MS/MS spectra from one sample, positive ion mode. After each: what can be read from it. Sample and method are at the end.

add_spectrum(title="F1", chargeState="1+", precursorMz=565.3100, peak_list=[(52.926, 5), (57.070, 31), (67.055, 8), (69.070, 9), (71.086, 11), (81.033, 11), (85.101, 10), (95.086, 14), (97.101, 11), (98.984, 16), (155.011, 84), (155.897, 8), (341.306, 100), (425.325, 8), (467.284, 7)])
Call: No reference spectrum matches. Candidate ion formulas, none certain: C25H51NaO10P+ (score 0.14, explains 92%). Small ions: 97.101 C7H13+, 95.086 C7H11+, 85.101 C6H13+, 81.033 C5H5O+, 71.086 C5H11+, 69.070 C5H9+, 67.055 C5H7+, 57.070 C4H9+. RT 7.2 min.

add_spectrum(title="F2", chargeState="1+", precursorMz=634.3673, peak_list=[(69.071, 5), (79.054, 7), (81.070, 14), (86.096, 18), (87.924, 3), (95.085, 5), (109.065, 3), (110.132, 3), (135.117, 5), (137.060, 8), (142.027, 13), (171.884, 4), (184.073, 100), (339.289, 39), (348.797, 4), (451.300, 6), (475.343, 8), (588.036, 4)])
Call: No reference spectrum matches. Candidate ion formulas, none certain: C31H53N3NaO9+ (score 0.29, explains 83%). Small ions: 86.096 C5H12N+, 81.070 C6H9+, 79.054 C6H7+, 69.071 C5H9+. RT 6.6 min.

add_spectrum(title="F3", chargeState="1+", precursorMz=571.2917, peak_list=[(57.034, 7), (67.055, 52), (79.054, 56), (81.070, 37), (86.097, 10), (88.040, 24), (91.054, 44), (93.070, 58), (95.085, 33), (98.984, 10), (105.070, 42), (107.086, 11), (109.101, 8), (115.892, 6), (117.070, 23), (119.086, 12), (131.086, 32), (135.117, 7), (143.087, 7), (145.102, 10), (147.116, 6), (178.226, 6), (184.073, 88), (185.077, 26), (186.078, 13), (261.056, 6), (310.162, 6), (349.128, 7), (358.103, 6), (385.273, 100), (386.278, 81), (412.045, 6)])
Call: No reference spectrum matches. No formula scored well. Small ions: 147.116 C11H15+, 145.102 C11H13+, 135.117 C10H15+, 131.086 C10H11+, 119.086 C9H11+, 117.070 C9H9+, 109.101 C8H13+, 107.086 C8H11+, 105.070 C8H9+, 95.085 C7H11+, 93.070 C7H9+, 91.054 C7H7+, 88.040 C3H6NO2+, 86.097 C5H12N+, 81.070 C6H9+, 79.054 C6H7+, 67.055 C5H7+, 57.034 C3H5O+. Possible markers: 91.054 (benzyl or tropylium). RT 6.0 min.

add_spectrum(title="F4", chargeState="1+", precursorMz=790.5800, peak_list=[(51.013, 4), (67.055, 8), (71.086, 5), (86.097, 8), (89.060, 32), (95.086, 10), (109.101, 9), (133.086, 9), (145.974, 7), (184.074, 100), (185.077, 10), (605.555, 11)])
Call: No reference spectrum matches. No formula scored well. Small ions: 133.086 C6H13O3+, 109.101 C8H13+, 95.086 C7H11+, 89.060 C4H9O2+, 86.097 C5H12N+, 71.086 C5H11+, 67.055 C5H7+. Possible markers: 89.060 (polyethylene glycol unit). RT 7.2 min.

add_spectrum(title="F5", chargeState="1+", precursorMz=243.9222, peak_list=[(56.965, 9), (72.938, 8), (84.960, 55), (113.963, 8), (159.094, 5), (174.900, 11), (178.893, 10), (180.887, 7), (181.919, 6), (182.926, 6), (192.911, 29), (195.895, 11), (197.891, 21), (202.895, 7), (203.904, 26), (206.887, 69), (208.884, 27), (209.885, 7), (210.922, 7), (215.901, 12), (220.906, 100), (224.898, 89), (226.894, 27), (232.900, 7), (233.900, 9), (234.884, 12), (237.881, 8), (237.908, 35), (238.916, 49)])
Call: Reads as inorganic or metal-containing ion. (p = 0.80). RT 12.1 min.

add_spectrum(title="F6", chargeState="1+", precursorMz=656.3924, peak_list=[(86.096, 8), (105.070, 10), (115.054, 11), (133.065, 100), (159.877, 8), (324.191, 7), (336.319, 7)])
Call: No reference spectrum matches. No formula scored well. Small ions: 115.054 C9H7+, 105.070 C8H9+, 86.096 C5H12N+. RT 6.6 min.

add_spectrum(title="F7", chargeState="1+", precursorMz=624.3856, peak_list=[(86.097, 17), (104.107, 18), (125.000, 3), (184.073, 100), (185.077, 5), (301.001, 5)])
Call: Tentatively the lipid PC 22:1;O2 (C30H58NO10P, [M+H]+). (p = 0.92). RT 6.9 min.
Fragment ions: m/z 86.097 C5H12N+ | m/z 104.107 C5H14NO+ | m/z 184.073 C5H15NO4P+

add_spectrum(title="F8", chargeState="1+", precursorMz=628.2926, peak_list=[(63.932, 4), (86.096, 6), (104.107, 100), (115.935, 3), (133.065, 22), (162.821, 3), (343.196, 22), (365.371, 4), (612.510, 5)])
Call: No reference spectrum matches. No formula scored well. Small ions: 104.107 C5H14NO+, 86.096 C5H12N+. Possible markers: 104.107 (choline). RT 6.0 min.

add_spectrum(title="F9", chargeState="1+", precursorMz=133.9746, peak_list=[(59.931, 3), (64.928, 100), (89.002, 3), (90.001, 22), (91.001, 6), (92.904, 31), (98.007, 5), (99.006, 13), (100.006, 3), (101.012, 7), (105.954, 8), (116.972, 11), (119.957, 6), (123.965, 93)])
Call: Reads as inorganic or metal-containing ion. (p = 0.80). RT 8.7 min.

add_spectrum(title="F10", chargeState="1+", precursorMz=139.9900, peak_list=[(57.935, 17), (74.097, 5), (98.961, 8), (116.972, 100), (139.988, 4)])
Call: Reads as inorganic or metal-containing ion. (p = 0.80). RT 7.8 min.

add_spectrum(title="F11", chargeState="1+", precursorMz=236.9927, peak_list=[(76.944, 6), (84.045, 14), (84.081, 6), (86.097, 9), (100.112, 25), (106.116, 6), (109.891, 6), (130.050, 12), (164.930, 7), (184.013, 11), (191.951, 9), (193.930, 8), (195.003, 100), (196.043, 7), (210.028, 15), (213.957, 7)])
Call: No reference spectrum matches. No formula scored well. Small ions: 84.045 C4H6NO+. RT 0.3 min.

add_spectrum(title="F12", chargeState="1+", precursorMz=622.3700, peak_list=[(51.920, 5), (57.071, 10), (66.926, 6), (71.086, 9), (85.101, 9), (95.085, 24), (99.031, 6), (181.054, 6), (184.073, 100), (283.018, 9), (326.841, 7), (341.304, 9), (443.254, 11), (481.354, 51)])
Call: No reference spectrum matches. No formula scored well. Small ions: 95.085 C7H11+, 85.101 C6H13+, 71.086 C5H11+. RT 7.1 min.

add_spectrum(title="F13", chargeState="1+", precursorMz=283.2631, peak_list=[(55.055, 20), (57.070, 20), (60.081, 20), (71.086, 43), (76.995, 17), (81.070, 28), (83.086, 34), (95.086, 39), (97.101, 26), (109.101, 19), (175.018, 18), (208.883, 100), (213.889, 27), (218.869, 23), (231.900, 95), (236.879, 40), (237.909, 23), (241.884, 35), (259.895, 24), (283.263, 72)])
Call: Composition C18H35O2+; not identified further. Much of the strong signal is not assigned to this ion. RT 7.0 min.

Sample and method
Sample origin: Mus musculus
MS platform: Q Exactive
Study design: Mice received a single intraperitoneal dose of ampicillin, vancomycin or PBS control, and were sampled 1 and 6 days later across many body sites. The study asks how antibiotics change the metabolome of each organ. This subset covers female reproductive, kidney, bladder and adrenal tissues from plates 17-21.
Sample: material: adrenal gland; sex: female; method: C18 reverse phase, positive ESI, Q Exactive; extract: methanol-water (1:1)
Title: ABX 3D Mouse Plates 17-21
